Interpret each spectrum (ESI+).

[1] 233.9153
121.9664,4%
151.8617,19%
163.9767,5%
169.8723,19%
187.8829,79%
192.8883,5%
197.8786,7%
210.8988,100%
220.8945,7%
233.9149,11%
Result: Reads as inorganic or metal-containing ion. (p = 0.80). It comes off at 9.3 min.

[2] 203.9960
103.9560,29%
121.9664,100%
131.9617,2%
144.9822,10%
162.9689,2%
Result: Reads as inorganic or metal-containing ion. (p = 0.80). It comes off at 8.0 min.

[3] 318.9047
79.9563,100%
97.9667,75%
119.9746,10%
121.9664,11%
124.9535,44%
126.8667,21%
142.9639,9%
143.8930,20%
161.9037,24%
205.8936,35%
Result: Reads as inorganic or metal-containing ion. (p = 0.80). It comes off at 0.3 min.

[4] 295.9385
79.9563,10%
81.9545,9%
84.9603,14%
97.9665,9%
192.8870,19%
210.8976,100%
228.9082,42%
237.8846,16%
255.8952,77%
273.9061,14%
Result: Reads as inorganic or metal-containing ion. (p = 0.65). It comes off at 0.4 min.

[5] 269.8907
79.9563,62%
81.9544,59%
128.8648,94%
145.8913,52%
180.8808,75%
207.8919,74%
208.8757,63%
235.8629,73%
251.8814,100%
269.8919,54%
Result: Reads as inorganic or metal-containing ion. (p = 0.80). It comes off at 0.3 min.

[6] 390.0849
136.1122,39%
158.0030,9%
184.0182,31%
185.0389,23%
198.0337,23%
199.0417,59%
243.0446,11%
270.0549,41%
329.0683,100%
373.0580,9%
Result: No confident match or formula. It comes off at 4.0 min.

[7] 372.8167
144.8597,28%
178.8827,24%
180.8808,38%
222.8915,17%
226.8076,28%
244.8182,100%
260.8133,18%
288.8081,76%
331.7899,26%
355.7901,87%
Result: Reads as inorganic or metal-containing ion. (p = 0.80). It comes off at 0.3 min.

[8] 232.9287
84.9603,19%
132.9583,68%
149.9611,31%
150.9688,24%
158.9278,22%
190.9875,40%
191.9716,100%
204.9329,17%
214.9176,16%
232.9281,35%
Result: Reads as inorganic or metal-containing ion. (p = 0.65). It comes off at 0.4 min.

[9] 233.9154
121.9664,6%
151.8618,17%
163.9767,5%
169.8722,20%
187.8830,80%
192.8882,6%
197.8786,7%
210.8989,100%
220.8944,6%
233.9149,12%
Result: Reads as inorganic or metal-containing ion. (p = 0.80). It comes off at 8.5 min.

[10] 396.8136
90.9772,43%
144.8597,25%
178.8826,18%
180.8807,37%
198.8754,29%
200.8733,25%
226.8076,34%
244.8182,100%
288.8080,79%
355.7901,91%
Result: Reads as inorganic or metal-containing ion. (p = 0.80). It comes off at 0.3 min.

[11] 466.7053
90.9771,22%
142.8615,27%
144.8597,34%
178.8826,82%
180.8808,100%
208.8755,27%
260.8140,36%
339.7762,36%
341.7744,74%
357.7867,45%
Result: Reads as inorganic or metal-containing ion. (p = 0.80). It comes off at 0.3 min.

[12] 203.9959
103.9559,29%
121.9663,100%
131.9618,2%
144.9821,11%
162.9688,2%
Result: Reads as inorganic or metal-containing ion. (p = 0.80). It comes off at 8.6 min.

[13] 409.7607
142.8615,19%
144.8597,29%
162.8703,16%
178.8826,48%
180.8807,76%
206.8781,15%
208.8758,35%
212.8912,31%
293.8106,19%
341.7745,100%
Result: Reads as inorganic or metal-containing ion. (p = 0.65). It comes off at 0.3 min.

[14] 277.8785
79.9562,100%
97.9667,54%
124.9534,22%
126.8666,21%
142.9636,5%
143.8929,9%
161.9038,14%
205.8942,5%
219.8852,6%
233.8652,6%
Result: Reads as inorganic or metal-containing ion. (p = 0.80). It comes off at 0.3 min.

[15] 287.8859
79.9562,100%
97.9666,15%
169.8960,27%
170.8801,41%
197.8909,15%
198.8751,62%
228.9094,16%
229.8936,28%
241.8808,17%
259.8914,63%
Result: Reads as inorganic or metal-containing ion. (p = 0.80). It comes off at 0.3 min.

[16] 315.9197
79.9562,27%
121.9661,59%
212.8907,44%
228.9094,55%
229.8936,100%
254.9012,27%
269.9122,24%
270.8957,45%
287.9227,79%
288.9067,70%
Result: Reads as inorganic or metal-containing ion. (p = 0.80). It comes off at 0.3 min.

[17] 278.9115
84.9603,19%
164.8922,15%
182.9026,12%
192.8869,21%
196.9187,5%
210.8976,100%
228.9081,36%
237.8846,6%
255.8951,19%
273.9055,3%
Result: Reads as inorganic or metal-containing ion. (p = 0.80). It comes off at 0.4 min.

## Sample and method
Mass spectrometer: Q Exactive
Sample: run type: standard; material: domoic acid standard
Project: 01212021 Chelomics-versus-native-metabolomics benchmarking data
